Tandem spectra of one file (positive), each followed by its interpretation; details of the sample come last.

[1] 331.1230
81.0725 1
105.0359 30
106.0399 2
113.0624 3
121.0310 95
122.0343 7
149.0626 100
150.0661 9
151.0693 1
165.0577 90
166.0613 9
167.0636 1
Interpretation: Candidate ion formulas, none certain: C16H19N4O2S+ (92% of fragment height). Top candidate: [M+H]+ of C16H18N4O2S. If C16H19N4O2S+: peaks explained: 149.0626 C6H13O2S+, 121.0310 C4H9O2S+. Retention 309 s.

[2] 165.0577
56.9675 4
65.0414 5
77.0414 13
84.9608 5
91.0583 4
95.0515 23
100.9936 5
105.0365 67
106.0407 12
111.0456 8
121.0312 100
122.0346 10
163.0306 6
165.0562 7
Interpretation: Candidate ion formulas, none certain: C6H13O3S+ (54% of fragment height). Neutral losses: C2H4O2 to 105.0365. Retention 310 s.

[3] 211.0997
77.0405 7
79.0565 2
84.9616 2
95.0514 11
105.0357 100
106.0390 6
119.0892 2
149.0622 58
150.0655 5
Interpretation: Candidate ion formulas, none certain: C8H19O4S+ (66% of fragment height). Retention 311 s.

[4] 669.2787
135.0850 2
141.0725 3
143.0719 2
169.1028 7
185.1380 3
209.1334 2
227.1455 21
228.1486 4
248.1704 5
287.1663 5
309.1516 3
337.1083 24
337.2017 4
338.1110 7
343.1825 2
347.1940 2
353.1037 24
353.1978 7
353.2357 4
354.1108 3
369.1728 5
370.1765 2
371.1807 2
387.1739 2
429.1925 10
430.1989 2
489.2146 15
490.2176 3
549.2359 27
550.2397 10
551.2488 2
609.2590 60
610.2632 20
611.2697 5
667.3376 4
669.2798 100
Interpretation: Best ion formula, uncertain: C30H46NaO15+. (p = 0.69). Retention 316 s.
Peak assignments: 669.2798 precursor; 369.1728 C15H29O10+; 353.2357 C20H33O5+; 287.1663 C18H23O3+; 227.1455 C16H19O+; 169.1028 C13H13+

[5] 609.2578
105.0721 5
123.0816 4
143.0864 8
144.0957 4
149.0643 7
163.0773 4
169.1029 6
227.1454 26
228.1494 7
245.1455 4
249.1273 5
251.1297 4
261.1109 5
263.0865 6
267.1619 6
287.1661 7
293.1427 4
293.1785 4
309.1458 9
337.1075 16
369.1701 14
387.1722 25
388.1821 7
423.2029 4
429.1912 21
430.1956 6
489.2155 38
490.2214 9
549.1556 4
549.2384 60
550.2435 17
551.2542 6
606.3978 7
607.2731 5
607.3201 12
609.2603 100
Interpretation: Likely formula C28H42O13 ([M+Na]+, ion C28H42NaO13+). A better scan would help confirm this. (p = 0.90). Retention 317 s.
Peak assignments: 551.2542 C28H39O11+ (H3NaO2 lost); 549.2384 C28H37O11+ (H5NaO2 lost); 429.1912 C22H30NaO7+; 369.1701 C20H26NaO5+; 337.1075 C11H22NaO10+; 293.1785 C17H25O4+; 287.1661 C18H23O3+; 267.1619 C15H23O4+; 251.1297 C14H19O4+; 227.1454 C16H19O+; 169.1029 C13H13+; 163.0773 C10H11O2+; 143.0864 C11H11+; 123.0816 C8H11O+

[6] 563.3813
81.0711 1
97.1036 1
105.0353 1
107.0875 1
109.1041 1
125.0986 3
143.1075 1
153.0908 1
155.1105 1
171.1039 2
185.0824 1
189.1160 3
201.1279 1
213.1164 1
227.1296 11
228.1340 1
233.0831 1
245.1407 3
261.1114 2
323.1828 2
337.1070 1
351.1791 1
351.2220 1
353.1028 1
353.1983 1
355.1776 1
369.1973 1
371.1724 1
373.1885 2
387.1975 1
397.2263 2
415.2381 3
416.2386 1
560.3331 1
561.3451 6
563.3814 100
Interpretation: Fragments with one fitting formula: 107.0875 C8H11+, 81.0711 C6H9+. Retention 318 s.

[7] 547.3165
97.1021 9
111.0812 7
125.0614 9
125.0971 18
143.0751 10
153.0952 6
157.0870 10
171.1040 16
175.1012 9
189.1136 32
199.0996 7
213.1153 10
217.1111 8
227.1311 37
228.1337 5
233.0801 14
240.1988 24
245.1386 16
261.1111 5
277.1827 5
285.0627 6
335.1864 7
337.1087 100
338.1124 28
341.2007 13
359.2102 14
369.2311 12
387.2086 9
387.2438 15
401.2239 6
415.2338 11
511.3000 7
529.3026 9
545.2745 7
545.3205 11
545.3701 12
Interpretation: Candidate ion formulas, none certain: C33H43N2O5+ (92% of fragment height). Fragments with one fitting formula: 97.1021 C7H13+. Retention 320 s.

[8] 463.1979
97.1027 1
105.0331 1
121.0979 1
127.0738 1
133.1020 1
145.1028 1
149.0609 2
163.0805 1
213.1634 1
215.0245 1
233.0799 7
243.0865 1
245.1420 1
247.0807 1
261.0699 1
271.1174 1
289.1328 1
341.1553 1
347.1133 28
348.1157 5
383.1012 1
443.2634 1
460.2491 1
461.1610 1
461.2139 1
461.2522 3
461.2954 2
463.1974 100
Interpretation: Likely formula C22H32O9 ([M+Na]+, ion C22H32NaO9+). (p = 0.85). Retention 321 s.
Peak assignments: 463.1974 precursor; 347.1133 C16H20NaO7+; 149.0609 C9H9O2+; 97.1027 C7H13+

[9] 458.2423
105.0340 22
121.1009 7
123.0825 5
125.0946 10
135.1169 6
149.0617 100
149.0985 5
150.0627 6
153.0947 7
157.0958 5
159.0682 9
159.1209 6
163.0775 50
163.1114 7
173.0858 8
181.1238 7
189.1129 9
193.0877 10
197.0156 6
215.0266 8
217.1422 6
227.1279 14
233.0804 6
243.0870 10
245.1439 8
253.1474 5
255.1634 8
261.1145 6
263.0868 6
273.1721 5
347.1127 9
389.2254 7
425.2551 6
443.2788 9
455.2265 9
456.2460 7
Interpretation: Likely formula C22H32O9 ([M+NH4]+, ion C22H36NO9+). A better scan would help confirm this. (p = 0.79). Retention 323 s.
Peak assignments: 273.1721 C14H25O5+; 243.0870 C11H15O6+; 233.0804 C13H13O4+; 227.1279 C12H19O4+; 217.1422 C11H21O4+; 193.0877 C11H13O3+; 189.1129 C9H17O4+; 181.1238 C11H17O2+; 163.1114 C11H15O+; 163.0775 C10H11O2+; 149.0617 C9H9O2+; 135.1169 C10H15+; 125.0946 C8H13O+; 123.0825 C8H11O+; 121.1009 C9H13+; 105.0340 C7H5O+

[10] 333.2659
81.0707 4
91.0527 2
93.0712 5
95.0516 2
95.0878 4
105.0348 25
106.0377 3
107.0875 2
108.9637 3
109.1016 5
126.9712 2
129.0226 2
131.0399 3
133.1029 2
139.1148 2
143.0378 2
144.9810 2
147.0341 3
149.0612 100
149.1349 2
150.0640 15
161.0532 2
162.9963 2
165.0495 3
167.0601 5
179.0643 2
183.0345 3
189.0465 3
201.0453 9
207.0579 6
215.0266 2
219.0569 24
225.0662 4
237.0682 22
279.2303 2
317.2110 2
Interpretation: Ion formula C18H37O5+; adduct and structure open. A better scan would help confirm this. Retention 325 s.

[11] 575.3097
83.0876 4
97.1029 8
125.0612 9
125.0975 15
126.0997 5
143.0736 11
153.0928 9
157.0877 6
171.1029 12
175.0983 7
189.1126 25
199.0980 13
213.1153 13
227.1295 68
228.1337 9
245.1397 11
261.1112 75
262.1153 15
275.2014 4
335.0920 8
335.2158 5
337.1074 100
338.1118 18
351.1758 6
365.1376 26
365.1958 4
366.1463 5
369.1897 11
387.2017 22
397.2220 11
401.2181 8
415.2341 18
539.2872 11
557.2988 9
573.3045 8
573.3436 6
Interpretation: Best ion formula, uncertain: C28H47O12+. A better scan would help confirm this. (p = 0.72). Retention 328 s.
Peak assignments: 557.2988 C28H45O11+ (H2O lost); 539.2872 C28H43O10+ (2 H2O lost); 415.2341 C21H35O8+; 401.2181 C20H33O8+; 397.2220 C21H33O7+; 387.2017 C19H31O8+; 369.1897 C19H29O7+; 365.1958 C20H29O6+; 275.2014 C18H27O2+; 261.1112 C15H17O4+; 245.1397 C12H21O5+; 227.1295 C12H19O4+; 199.0980 C10H15O4+; 189.1126 C9H17O4+; 175.0983 C8H15O4+; 171.1029 C9H15O3+; 157.0877 C8H13O3+; 153.0928 C9H13O2+; 125.0975 C8H13O+; 125.0612 C7H9O2+; 97.1029 C7H13+

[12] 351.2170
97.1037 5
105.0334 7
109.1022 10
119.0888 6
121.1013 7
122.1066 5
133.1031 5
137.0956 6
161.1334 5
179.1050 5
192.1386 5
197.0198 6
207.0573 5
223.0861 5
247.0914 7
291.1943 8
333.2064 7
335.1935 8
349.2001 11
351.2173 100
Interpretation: Ion formula C20H31O5+; adduct and structure open. Retention 330 s.

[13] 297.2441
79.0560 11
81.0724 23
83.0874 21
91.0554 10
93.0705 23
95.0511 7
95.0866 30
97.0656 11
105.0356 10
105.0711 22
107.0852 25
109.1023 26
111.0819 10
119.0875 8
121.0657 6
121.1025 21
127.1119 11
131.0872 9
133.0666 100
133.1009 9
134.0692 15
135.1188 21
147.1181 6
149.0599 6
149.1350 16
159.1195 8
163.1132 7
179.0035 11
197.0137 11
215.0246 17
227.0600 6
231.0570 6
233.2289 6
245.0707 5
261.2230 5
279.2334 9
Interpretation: Ion formula C18H33O3+; adduct and structure open. A better scan would help confirm this. (p = 0.96). Retention 331 s.
Peak assignments: 279.2334 C18H31O2+ (H2O lost); 261.2230 C18H29O+ (2 H2O lost); 233.2289 C17H29+ (CH2O2 + H2O lost); 163.1132 C11H15O+; 147.1181 C11H15+; 135.1188 C10H15+; 133.1009 C10H13+; 133.0666 C9H9O+; 131.0872 C10H11+; 127.1119 C8H15O+; 121.1025 C9H13+; 121.0657 C8H9O+; 119.0875 C9H11+; 111.0819 C7H11O+; 109.1023 C8H13+; 107.0852 C8H11+; 105.0711 C8H9+; 105.0356 C7H5O+; 97.0656 C6H9O+; 95.0866 C7H11+; 95.0511 C6H7O+; 93.0705 C7H9+; 91.0554 C7H7+; 83.0874 C6H11+; 79.0560 C6H7+

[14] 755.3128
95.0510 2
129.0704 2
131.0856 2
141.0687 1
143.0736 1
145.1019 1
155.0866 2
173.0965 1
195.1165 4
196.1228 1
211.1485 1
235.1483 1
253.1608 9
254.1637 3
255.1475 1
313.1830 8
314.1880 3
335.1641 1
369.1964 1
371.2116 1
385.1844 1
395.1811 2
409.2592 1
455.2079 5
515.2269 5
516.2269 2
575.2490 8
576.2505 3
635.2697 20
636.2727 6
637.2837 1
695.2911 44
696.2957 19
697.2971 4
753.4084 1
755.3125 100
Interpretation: Best ion formula, uncertain: C34H52NaO17+. (p = 0.67). Retention 331 s.
Peak assignments: 755.3125 precursor; 575.2490 C28H40NaO11+; 253.1608 C18H21O+; 155.0866 C12H11+; 95.0510 C6H7O+

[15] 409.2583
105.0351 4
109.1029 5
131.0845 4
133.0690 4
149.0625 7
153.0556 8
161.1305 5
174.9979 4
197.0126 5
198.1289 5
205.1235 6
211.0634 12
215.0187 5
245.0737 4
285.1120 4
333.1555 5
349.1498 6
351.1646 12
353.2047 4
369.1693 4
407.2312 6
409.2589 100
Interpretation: Best ion formula, uncertain: C23H37O6+. A better scan would help confirm this. Retention 332 s.

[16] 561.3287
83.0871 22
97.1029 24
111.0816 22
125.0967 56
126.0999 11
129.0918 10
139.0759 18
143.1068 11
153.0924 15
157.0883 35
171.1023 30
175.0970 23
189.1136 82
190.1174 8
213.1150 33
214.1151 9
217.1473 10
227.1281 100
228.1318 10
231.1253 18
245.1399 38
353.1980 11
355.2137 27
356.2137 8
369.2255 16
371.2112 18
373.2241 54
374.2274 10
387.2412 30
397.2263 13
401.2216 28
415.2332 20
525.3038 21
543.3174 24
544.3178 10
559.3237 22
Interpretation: Best ion formula, uncertain: C28H49O11+. Retention 332 s.
Peak assignments: 543.3174 C28H47O10+ (H2O lost); 525.3038 C28H45O9+ (2 H2O lost); 415.2332 C21H35O8+; 401.2216 C20H33O8+; 397.2263 C21H33O7+; 387.2412 C20H35O7+; 373.2241 C19H33O7+; 371.2112 C19H31O7+; 369.2255 C20H33O6+; 355.2137 C19H31O6+; 353.1980 C19H29O6+; 245.1399 C12H21O5+; 231.1253 C11H19O5+; 227.1281 C12H19O4+; 213.1150 C11H17O4+; 189.1136 C9H17O4+; 175.0970 C8H15O4+; 171.1023 C9H15O3+; 153.0924 C9H13O2+; 143.1068 C8H15O2+; 139.0759 C8H11O2+; 129.0918 C7H13O2+; 125.0967 C8H13O+; 111.0816 C7H11O+; 97.1029 C7H13+; 83.0871 C6H11+

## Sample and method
Organism or sample type: Homo sapiens
Mass spectrometer: maXis
Study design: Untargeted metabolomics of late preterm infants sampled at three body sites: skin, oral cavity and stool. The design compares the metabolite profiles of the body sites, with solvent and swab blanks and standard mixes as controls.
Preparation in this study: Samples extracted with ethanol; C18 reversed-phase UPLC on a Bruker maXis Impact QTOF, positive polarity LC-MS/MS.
Clinical group: healthy late preterm infant
Material: oral cavity swab
Method: C18 RP-UPLC maXis Impact positive mode
